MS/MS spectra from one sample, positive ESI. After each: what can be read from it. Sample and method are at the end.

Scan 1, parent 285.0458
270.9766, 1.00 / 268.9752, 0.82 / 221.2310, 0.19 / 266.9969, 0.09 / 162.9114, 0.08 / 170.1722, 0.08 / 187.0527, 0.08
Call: Reads as inorganic or metal-containing ion. RT = 15.2 min

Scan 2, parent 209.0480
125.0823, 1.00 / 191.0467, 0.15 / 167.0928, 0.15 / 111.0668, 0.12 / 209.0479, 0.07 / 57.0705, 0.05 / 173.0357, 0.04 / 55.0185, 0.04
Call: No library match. Formula: undetermined. Fragments with one fitting formula: 111.0668 C4H7N4+. RT = 15.2 min

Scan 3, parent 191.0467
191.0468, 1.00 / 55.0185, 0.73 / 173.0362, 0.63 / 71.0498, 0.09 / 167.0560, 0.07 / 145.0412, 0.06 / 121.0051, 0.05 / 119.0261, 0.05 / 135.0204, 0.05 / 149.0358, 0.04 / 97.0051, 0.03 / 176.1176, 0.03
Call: Tentative composition C7H12O4P+. RT = 15.2 min

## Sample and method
Acquired on: Q Exactive HF
Run type: blank
Title: Optimization of Solid Phase Extraction for non-targeted LC-MS/MS analysis of river dissolved organic matter
MassIVE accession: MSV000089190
